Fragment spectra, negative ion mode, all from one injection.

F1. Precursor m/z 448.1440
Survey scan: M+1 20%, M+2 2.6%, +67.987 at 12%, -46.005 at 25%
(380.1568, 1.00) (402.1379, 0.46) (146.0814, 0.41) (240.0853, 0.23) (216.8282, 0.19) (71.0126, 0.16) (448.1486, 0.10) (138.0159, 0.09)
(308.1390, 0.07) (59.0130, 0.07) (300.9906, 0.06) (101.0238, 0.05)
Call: The ion is C16H27NNaO12-. This ion alone may not settle the call. It comes off at 5.1 min. Energy setting: 40.

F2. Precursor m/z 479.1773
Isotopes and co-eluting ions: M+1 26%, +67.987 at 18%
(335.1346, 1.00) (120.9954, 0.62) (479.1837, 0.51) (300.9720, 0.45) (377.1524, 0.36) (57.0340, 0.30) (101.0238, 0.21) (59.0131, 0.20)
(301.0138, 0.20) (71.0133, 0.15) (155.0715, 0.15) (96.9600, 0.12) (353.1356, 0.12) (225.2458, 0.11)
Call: Precursor loses C12H20O10 to 155.0715. It comes off at 5.0 min. Energy setting: 40.

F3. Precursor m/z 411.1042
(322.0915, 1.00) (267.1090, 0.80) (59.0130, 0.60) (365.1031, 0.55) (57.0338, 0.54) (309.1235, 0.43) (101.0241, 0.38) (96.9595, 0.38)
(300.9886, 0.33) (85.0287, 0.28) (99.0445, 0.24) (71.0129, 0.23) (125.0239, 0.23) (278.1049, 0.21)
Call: Formula candidates: C18H23N2O5S2- (score 0.13, explains 78%). The spectrum may be mixed. It comes off at 5.0 min. Energy setting: 40.

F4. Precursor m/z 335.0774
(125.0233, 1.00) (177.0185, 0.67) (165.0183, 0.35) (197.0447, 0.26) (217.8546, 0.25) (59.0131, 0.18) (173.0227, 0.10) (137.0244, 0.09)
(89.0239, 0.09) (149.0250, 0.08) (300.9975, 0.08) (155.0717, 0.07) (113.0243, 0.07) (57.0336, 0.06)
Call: Ion formula probably C16H15O8-. Estimated probability 0.67. The spectrum may be mixed. It comes off at 5.1 min. Energy setting: 40.
Peak formulas, by exact mass: 57.0336: C3H5O-; 59.0131: C2H3O2-; 89.0239: C3H5O3-; 113.0243: C5H5O3-; 125.0233: C6H5O3-; 137.0244: C7H5O3-; 165.0183: C8H5O4-; 177.0185: C9H5O4-; 197.0447: C9H9O5-

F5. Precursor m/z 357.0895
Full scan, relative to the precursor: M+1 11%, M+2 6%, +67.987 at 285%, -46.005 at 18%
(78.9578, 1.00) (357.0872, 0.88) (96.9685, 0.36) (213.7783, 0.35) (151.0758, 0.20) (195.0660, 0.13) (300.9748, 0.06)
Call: Ion formula probably C11H22N2O7PS-. Estimated probability 0.87. It comes off at 5.0 min. Energy setting: 40.
Peak formulas, by exact mass: 78.9578: O3P-; 96.9685: H2O4P-; 151.0758: C9H11O2-; 357.0872: C11H22N2O7PS- (precursor)

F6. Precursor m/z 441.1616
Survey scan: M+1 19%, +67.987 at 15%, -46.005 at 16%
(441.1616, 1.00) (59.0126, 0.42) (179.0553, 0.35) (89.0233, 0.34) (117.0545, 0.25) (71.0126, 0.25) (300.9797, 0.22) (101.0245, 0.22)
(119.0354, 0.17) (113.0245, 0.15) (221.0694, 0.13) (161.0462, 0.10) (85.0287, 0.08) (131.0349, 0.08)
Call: Precursor loses C12H20O10 to 117.0545. It comes off at 5.1 min. Energy setting: 40.

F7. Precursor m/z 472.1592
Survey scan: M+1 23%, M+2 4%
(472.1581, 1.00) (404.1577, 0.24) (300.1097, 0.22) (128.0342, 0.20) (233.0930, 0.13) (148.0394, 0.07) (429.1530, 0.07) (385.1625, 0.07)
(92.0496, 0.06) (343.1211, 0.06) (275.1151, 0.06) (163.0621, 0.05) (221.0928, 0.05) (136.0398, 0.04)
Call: No annotation. It comes off at 5.0 min. Energy setting: 40.

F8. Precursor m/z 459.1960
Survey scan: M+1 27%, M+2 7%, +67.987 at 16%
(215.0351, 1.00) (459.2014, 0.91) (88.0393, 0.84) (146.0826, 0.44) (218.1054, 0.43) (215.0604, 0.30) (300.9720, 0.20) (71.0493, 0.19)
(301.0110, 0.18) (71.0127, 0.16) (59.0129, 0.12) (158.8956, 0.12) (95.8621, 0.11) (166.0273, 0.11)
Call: Unknown. It comes off at 5.1 min. Energy setting: 40.

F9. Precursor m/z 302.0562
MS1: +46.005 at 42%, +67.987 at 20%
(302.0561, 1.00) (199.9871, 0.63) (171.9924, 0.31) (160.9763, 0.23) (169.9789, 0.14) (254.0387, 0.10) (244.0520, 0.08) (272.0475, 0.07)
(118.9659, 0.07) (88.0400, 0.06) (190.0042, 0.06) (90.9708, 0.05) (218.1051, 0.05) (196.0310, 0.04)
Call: No annotation. It comes off at 5.1 min. Energy setting: 40.

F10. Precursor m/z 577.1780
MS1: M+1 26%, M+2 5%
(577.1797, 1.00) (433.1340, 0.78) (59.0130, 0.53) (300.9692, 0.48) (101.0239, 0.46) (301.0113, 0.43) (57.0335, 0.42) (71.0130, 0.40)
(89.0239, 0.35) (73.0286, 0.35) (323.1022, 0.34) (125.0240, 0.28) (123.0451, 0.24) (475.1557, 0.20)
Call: Unassigned. It comes off at 5.0 min. Energy setting: 40.

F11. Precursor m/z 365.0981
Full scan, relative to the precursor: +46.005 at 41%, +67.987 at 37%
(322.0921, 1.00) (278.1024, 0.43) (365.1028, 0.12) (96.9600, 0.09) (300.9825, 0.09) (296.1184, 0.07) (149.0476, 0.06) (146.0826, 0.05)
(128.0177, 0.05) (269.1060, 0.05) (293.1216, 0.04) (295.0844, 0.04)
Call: The ion is C15H14N6NaO4-. This ion alone may not settle the call. It comes off at 5.0 min. Energy setting: 40.

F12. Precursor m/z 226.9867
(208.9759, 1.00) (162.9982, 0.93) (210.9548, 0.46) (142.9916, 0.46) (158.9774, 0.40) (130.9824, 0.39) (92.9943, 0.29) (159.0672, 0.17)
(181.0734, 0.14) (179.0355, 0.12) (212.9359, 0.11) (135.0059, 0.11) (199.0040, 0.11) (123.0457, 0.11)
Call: Unknown. The spectrum may be mixed. It comes off at 5.0 min. Energy setting: 40.

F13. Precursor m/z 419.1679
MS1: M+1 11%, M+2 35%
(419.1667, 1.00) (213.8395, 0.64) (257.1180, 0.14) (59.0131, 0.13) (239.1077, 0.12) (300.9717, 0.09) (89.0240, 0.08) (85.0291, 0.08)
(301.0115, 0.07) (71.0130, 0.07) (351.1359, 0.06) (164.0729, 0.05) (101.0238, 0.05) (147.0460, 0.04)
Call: Unassigned. It comes off at 5.0 min. Energy setting: 40.

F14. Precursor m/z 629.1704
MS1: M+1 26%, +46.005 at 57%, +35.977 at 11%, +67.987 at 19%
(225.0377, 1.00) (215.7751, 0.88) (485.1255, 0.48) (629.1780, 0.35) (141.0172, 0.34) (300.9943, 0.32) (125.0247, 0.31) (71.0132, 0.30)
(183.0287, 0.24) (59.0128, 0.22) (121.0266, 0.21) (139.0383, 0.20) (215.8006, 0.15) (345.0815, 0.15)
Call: Ion formula probably C25H34NaO17-. This ion alone may not settle the call. It comes off at 5.1 min. Energy setting: 40.

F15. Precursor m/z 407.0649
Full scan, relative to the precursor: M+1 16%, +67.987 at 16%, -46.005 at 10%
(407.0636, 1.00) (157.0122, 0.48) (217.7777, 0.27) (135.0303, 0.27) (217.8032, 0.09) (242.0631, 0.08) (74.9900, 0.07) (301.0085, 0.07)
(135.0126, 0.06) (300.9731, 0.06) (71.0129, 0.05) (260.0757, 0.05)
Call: Ion formula probably C15H19O11S-. This ion alone may not settle the call. It comes off at 5.0 min. Energy setting: 40.

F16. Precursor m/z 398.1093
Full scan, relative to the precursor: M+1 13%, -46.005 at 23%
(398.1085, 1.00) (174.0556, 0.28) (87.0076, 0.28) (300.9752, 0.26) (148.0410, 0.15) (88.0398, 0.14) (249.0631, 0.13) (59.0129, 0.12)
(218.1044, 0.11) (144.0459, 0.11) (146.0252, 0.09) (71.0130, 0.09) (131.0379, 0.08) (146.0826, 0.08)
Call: The ion is C17H20NO10-. It comes off at 5.1 min. Energy setting: 40.

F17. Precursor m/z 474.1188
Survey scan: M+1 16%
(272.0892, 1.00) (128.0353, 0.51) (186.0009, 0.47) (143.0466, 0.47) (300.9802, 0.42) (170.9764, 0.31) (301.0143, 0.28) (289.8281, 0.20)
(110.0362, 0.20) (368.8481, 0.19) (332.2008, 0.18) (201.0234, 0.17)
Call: Ion formula probably C18H24N3O10S-. Estimated probability 0.64. It comes off at 5.0 min. Energy setting: 40.
Peak formulas, by exact mass: 110.0362: C6H6O2-•; 128.0353: C5H6NO3-; 170.9764: C2H3O9-; 201.0234: C4H9O9-; 272.0892: C7H18N3O6S-; 301.0143: C15H9O5S-
Possible structures for C18H25N3O10S [M-H]- (probability): NC(CCC(=O)NC(CSc1cc(CCOO)cc(O)c1O)C(=O)NCC(=O)O)C(=O)O (in silico) 0.14; something else 0.86

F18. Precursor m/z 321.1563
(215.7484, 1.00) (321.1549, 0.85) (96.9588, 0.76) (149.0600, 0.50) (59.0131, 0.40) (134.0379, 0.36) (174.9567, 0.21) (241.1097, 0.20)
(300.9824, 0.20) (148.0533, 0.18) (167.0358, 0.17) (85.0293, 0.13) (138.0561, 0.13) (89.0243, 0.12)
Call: Ion formula probably C14H25O8-. This ion alone may not settle the call. The spectrum may be mixed. It comes off at 5.0 min. Energy setting: 40.

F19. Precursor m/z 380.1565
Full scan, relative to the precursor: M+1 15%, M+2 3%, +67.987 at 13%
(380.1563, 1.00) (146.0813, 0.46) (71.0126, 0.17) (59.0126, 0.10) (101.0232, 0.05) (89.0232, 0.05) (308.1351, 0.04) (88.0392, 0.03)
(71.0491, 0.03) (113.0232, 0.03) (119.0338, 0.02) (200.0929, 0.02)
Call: Unassigned. It comes off at 5.0 min. Energy setting: 40.

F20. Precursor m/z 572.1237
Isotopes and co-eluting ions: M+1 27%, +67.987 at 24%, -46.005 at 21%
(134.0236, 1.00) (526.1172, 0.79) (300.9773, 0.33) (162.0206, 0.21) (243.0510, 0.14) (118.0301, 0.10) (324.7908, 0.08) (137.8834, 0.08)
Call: Ion formula probably C21H27NNaO16-. This ion alone may not settle the call. It comes off at 5.1 min. Energy setting: 40.

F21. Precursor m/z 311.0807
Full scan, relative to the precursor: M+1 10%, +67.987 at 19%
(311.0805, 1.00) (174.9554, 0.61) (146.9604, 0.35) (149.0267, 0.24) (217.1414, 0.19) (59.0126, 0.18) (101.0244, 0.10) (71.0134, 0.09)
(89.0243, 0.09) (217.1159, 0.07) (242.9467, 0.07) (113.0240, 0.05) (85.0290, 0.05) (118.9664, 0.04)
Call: Precursor loses C6H10O5 to 149.0267. It comes off at 5.1 min. Energy setting: 40.

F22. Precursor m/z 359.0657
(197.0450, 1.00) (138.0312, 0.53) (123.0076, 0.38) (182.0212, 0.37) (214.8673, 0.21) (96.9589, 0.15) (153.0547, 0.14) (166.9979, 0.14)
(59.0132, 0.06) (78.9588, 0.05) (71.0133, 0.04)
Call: Formula candidates: C13H16N2O8P- (score 0.31, explains 75%). The spectrum may be mixed. It comes off at 5.1 min. Energy setting: 40.

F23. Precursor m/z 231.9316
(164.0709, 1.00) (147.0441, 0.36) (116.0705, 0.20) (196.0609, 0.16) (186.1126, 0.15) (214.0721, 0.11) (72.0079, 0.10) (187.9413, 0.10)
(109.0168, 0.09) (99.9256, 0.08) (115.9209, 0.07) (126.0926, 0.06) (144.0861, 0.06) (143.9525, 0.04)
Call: Unknown. The spectrum may be mixed. It comes off at 5.1 min. Energy setting: 40.

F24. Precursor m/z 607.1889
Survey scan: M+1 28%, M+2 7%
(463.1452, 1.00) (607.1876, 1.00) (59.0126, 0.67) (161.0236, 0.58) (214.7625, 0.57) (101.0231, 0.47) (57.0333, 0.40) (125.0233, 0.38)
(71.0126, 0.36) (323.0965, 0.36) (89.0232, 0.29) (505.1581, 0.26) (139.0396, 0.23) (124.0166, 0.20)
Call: No annotation. It comes off at 5.0 min. Energy setting: 40.

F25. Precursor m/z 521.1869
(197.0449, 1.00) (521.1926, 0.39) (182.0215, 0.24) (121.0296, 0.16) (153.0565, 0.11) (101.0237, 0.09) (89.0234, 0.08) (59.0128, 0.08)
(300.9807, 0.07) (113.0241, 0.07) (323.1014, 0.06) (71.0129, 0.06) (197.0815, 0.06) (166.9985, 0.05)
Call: Not annotated. The spectrum may be mixed. It comes off at 5.1 min. Energy setting: 40.

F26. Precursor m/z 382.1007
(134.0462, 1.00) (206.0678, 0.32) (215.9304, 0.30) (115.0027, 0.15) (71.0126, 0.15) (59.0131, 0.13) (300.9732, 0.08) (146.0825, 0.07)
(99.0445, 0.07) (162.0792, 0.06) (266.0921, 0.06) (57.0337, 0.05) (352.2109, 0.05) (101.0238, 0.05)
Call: Precursor loses C6H8O6 to 206.0678. The spectrum may be mixed. It comes off at 5.0 min. Energy setting: 40.

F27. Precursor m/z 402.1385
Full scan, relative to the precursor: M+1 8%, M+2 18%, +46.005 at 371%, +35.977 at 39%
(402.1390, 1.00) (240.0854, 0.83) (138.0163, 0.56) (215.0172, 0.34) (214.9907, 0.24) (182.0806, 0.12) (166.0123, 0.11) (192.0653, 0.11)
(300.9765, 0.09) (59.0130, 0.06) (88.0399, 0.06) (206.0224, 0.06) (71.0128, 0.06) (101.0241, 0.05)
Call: Unknown. It comes off at 5.0 min. Energy setting: 40.

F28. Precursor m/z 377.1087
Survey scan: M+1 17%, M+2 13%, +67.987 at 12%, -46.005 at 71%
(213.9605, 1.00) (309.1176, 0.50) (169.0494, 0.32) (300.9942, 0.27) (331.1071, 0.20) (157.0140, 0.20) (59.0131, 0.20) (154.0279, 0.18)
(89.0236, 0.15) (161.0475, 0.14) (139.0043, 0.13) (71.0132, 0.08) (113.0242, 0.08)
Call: Ion formula probably C15H21O11-. It comes off at 5.1 min. Energy setting: 40.

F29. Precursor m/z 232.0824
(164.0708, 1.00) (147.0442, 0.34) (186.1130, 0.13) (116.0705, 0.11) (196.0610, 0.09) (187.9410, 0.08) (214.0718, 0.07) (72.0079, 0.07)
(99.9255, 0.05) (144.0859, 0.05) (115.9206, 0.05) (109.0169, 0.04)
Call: The ion is C9H14NO6-. The spectrum may be mixed. It comes off at 5.1 min. Energy setting: 40.

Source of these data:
Source: Triticum aestivum
MS platform: Thermo Q Exactive HF-X Orbitrap
Run details: method: negative polarity, C18; material: grain; strain: Zhengmai 7698; extract: 80% methanol; sample source: wheat grains; cultivar: ZM7698
Data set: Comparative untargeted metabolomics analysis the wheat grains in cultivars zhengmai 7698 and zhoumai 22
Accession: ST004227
